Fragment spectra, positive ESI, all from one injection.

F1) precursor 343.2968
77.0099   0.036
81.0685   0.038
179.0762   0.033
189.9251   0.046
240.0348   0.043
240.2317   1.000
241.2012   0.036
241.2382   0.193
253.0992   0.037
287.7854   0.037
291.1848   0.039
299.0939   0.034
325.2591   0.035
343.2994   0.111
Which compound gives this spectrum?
Tentative composition C19H39N2O3+. Likely class: Carboxylic acids and derivatives. tR 277 s.

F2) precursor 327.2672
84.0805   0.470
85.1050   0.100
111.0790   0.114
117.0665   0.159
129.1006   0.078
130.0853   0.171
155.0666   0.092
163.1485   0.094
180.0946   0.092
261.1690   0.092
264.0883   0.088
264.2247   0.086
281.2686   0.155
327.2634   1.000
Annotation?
By mass alone: 163.1485 C12H19+, 84.0805 C5H10N+. Commonly read as 84.0805 (lysine or pipecolate immonium), though other structures fit. tR 266 s.

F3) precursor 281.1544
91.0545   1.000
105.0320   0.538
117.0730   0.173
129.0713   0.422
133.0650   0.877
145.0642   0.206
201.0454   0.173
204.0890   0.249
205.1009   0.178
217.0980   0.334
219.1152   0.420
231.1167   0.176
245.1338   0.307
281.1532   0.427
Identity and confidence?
Fragments: 133.0650 C9H9O+, 91.0545 C7H7+. Tentative composition C19H21O2+. tR 271 s.

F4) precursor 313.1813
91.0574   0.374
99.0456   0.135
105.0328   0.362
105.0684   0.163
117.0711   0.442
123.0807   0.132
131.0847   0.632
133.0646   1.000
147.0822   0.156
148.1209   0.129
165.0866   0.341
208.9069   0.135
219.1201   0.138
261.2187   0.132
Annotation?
Ion formula C20H25O3+; adduct and structure open. This scan alone may not settle the call. tR 275 s.

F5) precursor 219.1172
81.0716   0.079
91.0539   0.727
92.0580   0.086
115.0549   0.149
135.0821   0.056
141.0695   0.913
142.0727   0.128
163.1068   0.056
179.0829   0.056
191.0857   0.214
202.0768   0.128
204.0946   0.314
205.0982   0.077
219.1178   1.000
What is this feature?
Fragment formulas: 141.0695 C11H9+, 91.0539 C7H7+. Tentative composition C17H15+. tR 275 s.

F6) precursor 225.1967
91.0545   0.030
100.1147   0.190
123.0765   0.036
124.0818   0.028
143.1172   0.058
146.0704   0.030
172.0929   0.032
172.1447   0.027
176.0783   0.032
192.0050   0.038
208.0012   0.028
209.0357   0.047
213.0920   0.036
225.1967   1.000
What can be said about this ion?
Fragment formulas: 143.1172 C7H15N2O+, 91.0545 C7H7+. Tentative composition C13H25N2O+. tR 266 s.

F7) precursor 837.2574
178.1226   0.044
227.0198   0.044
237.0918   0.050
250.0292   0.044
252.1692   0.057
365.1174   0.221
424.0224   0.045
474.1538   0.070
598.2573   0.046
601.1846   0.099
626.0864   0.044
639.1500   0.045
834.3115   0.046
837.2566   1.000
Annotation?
Tentative composition C40H46NaO18+. Another ion of the same compound would help confirm this. tR 283 s.

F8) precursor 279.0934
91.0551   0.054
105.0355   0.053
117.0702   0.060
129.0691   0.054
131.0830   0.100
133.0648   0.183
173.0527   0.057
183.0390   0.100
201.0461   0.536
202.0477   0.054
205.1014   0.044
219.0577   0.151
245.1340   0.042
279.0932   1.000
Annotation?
[M+H]+ of C18H15OP; best candidate, uncertain: Triphenylphosphine oxide, O=P(c1ccccc1)(c1ccccc1)c1ccccc1. tR 266 s.

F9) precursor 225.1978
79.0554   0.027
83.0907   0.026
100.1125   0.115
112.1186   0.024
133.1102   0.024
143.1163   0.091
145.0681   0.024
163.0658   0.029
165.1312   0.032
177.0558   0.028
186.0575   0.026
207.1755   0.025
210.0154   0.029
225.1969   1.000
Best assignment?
Tentative composition C13H25N2O+. This scan alone may not settle the call. tR 268 s.

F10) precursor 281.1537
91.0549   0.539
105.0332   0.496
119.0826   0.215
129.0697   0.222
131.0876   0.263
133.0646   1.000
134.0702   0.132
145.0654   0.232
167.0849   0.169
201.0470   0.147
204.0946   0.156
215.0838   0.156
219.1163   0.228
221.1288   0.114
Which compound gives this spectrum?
Tentative composition C19H21O2+. tR 269 s.

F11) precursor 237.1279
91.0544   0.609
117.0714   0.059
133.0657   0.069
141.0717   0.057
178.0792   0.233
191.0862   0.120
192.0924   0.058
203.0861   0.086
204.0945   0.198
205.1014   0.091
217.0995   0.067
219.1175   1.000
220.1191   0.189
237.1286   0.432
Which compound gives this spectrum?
Likely formula C17H16O ([M+H]+, ion C17H17O+). tR 283 s.
Possible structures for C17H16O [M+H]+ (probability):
- OCC1CC2c3ccccc3C1c1ccccc12, p=34%
- OC1CCC2c3ccccc3C1c1ccccc12, p=7%
- OC1CC2c3ccccc3C(C1)c1ccccc12, p=7%
- CC(O)C1c2ccccc2C=Cc2ccccc21, p=5%
- CC(O)C12CC(c3ccccc31)c1ccccc12, p=4%
- something else, p=43%

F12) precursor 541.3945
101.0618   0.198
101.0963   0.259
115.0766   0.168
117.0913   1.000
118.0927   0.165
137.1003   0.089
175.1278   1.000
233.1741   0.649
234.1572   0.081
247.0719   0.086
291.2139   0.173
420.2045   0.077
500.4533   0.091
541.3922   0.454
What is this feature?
Peaks explained: 233.1741 C12H25O4+, 117.0913 C6H13O2+, 101.0963 C6H13O+. Likely PPG (9), CC(O)COC(C)COC(C)COC(C)COC(C)COC(C)COC(C)COC(C)COC(C)CO (C27H56O10, [M+H]+). Likely class: Organooxygen compounds. tR 280 s.
Possible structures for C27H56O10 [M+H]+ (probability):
- PPG (9), CC(O)COC(C)COC(C)COC(C)COC(C)COC(C)COC(C)COC(C)COC(C)CO, p=85%
- something else, p=15%

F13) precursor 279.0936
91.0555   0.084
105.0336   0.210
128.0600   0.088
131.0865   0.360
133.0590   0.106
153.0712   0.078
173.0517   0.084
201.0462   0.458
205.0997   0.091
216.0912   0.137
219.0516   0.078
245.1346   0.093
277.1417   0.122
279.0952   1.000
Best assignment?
Precursor loses C6H6 to 201.0462. tR 265 s.

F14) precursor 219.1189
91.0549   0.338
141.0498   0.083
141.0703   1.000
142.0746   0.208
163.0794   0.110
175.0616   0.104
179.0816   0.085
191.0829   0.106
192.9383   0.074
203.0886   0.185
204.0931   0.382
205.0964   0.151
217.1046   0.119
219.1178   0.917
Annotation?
By mass alone: 141.0703 C11H9+. tR 274 s.

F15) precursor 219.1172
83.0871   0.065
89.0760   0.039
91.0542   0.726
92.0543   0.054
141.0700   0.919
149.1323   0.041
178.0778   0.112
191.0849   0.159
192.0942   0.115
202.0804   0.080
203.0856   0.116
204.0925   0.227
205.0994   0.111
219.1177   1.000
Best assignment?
Main product ions: 203.0856 C16H11+, 191.0849 C15H11+, 141.0700 C11H9+, 91.0542 C7H7+. Tentative composition C17H15+. tR 277 s.

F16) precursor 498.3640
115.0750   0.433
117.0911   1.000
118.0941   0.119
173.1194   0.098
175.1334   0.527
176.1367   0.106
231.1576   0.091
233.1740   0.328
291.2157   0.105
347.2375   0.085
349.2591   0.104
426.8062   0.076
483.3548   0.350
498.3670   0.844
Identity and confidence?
Ranked ion formulas (unconfirmed): C24H52NO9+ 0.43. By mass alone: 117.0911 C6H13O2+. tR 270 s.

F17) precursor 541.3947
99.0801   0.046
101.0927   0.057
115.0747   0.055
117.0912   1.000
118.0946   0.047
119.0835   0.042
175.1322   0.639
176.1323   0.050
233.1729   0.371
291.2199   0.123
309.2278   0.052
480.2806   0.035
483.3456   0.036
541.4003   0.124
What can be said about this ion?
Likely PPG (9), CC(O)COC(C)COC(C)COC(C)COC(C)COC(C)COC(C)COC(C)COC(C)CO (C27H56O10, [M+H]+). Likely class: Organooxygen compounds. tR 280 s.
Possible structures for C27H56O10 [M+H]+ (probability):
- PPG (9), CC(O)COC(C)COC(C)COC(C)COC(C)COC(C)COC(C)COC(C)COC(C)CO, p=80%
- something else, p=20%

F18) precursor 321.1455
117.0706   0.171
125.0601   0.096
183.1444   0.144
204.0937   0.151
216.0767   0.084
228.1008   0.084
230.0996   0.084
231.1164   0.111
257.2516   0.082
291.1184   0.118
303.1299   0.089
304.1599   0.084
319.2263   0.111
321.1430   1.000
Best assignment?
Tentative composition C19H22NaO3+. Another ion of the same compound would help confirm this. tR 264 s.

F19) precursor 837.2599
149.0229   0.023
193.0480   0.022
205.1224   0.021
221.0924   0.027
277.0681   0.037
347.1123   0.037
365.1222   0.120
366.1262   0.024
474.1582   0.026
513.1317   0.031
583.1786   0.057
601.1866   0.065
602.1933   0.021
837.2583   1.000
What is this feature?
Tentative composition C40H46NaO18+. Another ion of the same compound would help confirm this. tR 281 s.

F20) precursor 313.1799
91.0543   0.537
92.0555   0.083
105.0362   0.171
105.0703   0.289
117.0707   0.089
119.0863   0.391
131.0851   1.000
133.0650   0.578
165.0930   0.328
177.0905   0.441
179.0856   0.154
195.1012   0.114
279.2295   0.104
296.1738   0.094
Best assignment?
Likely formula C20H24O3 ([M+H]+, ion C20H25O3+). tR 275 s.

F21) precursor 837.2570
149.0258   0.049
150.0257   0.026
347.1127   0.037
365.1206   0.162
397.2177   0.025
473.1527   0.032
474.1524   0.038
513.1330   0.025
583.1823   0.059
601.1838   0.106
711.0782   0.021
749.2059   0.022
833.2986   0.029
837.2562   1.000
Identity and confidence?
Likely formula C40H46O18 ([M+Na]+, ion C40H46NaO18+). Another ion of the same compound would help confirm this. tR 281 s.

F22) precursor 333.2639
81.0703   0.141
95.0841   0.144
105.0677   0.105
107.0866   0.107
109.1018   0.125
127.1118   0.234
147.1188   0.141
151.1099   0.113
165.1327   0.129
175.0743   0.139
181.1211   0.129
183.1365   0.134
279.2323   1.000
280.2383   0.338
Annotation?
Tentative composition C18H37O5+. Likely class: Fatty Acyls. tR 277 s.

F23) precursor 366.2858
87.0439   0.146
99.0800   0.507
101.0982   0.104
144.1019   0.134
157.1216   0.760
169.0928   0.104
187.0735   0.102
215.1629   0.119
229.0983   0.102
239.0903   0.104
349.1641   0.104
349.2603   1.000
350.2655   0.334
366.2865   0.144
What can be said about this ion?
Precursor loses NH3 to 349.2603. By mass alone: 144.1019 C7H14NO2+, 87.0439 C4H7O2+. tR 274 s.

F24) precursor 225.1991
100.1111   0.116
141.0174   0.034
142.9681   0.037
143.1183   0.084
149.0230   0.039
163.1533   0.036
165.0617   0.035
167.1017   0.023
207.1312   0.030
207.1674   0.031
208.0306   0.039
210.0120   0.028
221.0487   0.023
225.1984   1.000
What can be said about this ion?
Not annotated. tR 267 s.

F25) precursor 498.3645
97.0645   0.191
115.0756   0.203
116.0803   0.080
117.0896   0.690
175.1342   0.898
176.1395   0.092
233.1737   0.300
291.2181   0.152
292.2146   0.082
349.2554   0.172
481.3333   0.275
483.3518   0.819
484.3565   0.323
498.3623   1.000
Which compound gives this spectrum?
By mass alone: 115.0756 C6H11O2+. tR 268 s.

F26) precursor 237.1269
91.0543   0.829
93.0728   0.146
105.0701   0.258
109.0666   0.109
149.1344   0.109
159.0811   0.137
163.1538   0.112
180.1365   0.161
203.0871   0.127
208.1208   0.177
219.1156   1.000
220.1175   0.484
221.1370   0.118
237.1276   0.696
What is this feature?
Fragment formulas: 219.1156 C17H15+, 105.0701 C8H9+, 91.0543 C7H7+. Likely formula C17H16O ([M+H]+, ion C17H17O+). tR 278 s.

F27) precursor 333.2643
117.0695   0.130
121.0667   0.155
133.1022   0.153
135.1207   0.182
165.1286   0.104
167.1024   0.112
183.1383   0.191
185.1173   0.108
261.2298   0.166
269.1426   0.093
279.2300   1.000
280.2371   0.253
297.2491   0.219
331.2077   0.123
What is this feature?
Tentative composition C18H37O5+. tR 278 s.

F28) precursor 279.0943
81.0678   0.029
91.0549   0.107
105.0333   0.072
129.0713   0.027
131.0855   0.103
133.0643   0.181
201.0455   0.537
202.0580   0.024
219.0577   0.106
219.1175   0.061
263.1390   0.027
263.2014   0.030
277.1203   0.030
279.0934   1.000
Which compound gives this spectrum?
[M+H]+ of C18H15OP; best candidate, uncertain: Triphenylphosphine oxide, O=P(c1ccccc1)(c1ccccc1)c1ccccc1. tR 267 s.

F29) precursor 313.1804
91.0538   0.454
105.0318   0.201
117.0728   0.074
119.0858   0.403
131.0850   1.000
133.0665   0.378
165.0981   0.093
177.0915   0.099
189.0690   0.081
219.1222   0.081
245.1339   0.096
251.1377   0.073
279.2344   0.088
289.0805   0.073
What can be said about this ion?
Likely formula C20H24O3 ([M+H]+, ion C20H25O3+). tR 277 s.

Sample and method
Mass spectrometer: maXis
Study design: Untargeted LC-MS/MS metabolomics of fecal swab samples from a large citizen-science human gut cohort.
Run type: blank
Project: AmericanGut3K dataset
